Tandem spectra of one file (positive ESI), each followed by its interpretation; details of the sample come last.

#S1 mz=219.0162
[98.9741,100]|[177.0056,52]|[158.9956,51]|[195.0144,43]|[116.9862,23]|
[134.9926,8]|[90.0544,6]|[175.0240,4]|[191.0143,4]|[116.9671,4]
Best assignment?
Reads as metal adduct ion. (p = 0.79). Observed at 1.8 min.

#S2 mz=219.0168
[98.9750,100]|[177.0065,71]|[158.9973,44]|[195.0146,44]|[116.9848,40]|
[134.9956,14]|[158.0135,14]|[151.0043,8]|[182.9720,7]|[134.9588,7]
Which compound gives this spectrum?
Reads as metal adduct ion. (p = 0.79). Observed at 1.8 min.

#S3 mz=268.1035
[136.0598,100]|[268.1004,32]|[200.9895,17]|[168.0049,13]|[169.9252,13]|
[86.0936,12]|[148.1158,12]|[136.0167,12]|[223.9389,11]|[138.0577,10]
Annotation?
Ion formula C10H14N5O4+; adduct and structure open. A better scan would help confirm this. Observed at 1.7 min.

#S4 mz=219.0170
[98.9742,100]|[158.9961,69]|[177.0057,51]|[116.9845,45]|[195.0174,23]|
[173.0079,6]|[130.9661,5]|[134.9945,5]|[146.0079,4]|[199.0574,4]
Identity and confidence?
Reads as metal adduct ion. (p = 0.79). Observed at 2.0 min.

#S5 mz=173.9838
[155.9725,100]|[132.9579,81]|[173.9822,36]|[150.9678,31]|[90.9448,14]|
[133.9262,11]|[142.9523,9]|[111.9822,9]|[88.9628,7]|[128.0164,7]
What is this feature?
Reads as inorganic or metal-containing ion. (p = 0.80). Observed at 1.9 min.

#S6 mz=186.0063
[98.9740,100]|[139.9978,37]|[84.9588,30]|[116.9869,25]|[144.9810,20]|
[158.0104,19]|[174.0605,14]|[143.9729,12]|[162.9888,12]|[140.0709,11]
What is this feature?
Likely calcium adduct ion: CaC6H7N2ONa+. (p = 0.91). Observed at 1.7 min.

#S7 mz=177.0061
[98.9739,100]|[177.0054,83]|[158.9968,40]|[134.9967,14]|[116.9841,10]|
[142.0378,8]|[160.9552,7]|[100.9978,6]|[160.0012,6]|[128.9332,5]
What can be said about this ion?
Reads as inorganic or metal-containing ion. (p = 0.80). Observed at 1.9 min.

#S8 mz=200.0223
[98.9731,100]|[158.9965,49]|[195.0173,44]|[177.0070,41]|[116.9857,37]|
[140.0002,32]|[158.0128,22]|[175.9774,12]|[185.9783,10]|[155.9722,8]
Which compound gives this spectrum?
Likely calcium adduct ion: CaC6H10NO4+. (p = 0.97). Observed at 1.7 min.

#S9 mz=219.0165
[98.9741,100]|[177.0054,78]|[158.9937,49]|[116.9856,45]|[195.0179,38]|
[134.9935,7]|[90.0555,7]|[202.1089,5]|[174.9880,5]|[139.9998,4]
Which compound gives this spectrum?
Reads as metal adduct ion. (p = 0.79). Observed at 1.8 min.

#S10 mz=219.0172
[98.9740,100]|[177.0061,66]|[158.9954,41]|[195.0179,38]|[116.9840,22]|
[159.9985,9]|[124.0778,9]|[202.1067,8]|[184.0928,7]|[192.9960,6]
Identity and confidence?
Reads as metal adduct ion. (p = 0.79). Observed at 1.9 min.

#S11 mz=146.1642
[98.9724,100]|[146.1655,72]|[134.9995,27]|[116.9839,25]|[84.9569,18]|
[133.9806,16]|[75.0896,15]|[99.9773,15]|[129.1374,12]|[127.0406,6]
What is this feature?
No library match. No confident formula. Precursor loses NH3 to 129.1374. Small ions: 129.1374 C7H17N2+. Observed at 1.9 min.

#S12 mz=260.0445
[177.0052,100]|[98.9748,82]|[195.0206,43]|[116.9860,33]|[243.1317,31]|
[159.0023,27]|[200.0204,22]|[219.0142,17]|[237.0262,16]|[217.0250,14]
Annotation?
Likely calcium adduct ion: CaC8H14NO6+. A better scan would help confirm this. (p = 0.79). Observed at 1.8 min.

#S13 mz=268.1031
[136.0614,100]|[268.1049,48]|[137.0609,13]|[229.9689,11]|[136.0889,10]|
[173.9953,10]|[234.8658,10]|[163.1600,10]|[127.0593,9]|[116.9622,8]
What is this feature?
Likely formula C10H13N5O4 ([M+H]+, ion C10H14N5O4+). Likely class: Purine nucleosides. (p = 0.70). Observed at 1.7 min.
Possible structures for C10H13N5O4 [M+H]+ (probability): Adenosine, Nc1ncnc2c1ncn2C1OC(CO)C(O)C1O: 0.33; 2-(hydroxymethyl)-5-(2-imino-1H-purin-9-yl)oxolane-3,4-diol, N=c1nc2c(c[nH]1)ncn2C1OC(CO)C(O)C1O: 0.04; other: 0.63

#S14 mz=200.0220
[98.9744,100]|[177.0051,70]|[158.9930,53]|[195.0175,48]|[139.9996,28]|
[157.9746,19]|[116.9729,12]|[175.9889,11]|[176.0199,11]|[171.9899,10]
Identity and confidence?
Likely calcium adduct ion: CaC6H10NO4+. (p = 0.97). Observed at 1.7 min.

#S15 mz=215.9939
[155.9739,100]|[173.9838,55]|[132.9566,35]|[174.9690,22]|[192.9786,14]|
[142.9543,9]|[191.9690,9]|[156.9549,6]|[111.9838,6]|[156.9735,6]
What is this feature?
Reads as inorganic or metal-containing ion. (p = 0.80). Observed at 1.7 min.

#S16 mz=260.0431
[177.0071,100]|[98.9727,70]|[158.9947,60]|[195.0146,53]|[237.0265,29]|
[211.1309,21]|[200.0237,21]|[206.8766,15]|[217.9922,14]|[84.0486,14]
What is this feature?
Likely calcium adduct ion: CaC8H14NO6+. A better scan would help confirm this. (p = 0.81). Observed at 1.9 min.

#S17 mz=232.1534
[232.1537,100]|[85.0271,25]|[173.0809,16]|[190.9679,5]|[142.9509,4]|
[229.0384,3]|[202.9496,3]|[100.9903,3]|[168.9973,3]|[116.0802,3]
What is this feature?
Ion formula probably C11H22NO4+. (p = 0.84). Observed at 1.8 min.

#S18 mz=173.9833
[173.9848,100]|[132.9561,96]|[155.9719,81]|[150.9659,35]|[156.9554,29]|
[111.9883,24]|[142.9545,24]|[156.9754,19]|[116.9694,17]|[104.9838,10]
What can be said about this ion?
Reads as inorganic or metal-containing ion. (p = 0.80). Observed at 2.0 min.

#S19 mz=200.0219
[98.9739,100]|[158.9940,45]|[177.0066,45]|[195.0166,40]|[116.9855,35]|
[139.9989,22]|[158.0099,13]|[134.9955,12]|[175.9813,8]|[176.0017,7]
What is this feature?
Likely calcium adduct ion: CaC6H10NO4+. (p = 0.97). Observed at 1.7 min.

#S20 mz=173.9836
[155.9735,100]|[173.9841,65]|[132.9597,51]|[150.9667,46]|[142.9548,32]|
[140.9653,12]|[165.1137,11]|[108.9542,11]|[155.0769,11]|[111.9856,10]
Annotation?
Reads as inorganic or metal-containing ion. (p = 0.80). Observed at 1.9 min.

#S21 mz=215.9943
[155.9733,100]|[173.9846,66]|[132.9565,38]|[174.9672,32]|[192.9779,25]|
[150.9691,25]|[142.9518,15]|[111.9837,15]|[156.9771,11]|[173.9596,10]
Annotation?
Reads as inorganic or metal-containing ion. (p = 0.80). Observed at 1.7 min.

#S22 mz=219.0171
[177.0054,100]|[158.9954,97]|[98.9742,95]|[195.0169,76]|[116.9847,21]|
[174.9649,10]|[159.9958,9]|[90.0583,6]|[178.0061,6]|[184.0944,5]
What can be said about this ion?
Reads as metal adduct ion. (p = 0.79). Observed at 1.7 min.

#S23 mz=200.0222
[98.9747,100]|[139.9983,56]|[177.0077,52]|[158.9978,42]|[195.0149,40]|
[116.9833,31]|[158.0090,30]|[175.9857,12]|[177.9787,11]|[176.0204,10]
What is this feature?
Likely calcium adduct ion: CaC6H10NO4+. (p = 0.97). Observed at 1.7 min.

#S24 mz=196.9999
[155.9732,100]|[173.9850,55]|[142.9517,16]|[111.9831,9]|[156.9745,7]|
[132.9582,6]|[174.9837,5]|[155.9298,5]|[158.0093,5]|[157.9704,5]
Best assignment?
Reads as inorganic or metal-containing ion. (p = 0.80). Observed at 1.8 min.

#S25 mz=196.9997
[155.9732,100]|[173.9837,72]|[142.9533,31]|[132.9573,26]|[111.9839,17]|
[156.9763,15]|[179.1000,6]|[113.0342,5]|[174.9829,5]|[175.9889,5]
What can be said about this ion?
Reads as inorganic or metal-containing ion. (p = 0.80). Observed at 1.8 min.

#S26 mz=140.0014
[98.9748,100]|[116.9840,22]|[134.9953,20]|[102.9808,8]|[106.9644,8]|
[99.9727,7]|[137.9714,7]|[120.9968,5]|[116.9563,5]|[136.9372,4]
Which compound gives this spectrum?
Reads as inorganic or metal-containing ion. (p = 0.80). Observed at 1.8 min.

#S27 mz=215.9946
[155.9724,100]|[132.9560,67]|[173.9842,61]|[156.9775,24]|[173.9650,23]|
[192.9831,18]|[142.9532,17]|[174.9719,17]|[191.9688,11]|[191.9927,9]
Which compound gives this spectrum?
Reads as inorganic or metal-containing ion. (p = 0.80). Observed at 1.7 min.

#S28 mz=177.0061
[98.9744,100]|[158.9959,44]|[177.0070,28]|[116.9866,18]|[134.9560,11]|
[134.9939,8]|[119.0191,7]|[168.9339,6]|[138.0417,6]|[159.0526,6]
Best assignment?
Reads as inorganic or metal-containing ion. (p = 0.80). Observed at 2.0 min.

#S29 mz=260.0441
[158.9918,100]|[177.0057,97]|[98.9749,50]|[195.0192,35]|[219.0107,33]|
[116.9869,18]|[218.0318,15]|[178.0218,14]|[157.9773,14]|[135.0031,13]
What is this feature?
Likely calcium adduct ion: CaC8H14NO6+. A better scan would help confirm this. (p = 0.81). Observed at 1.9 min.

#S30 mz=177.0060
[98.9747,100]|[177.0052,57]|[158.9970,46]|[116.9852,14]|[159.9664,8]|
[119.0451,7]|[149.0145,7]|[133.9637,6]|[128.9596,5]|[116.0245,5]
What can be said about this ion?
Reads as inorganic or metal-containing ion. (p = 0.80). Observed at 1.9 min.

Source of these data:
Organism: Mus musculus
MS platform: Bruker impact HD (Q-TOF)
Preparation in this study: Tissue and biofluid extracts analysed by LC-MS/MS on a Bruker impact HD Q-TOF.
Sample metadata: time: embryonic day 17.5
Study: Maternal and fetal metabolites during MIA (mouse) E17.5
Tags: Microbiome, pregnancy, fetomaternal
Accession: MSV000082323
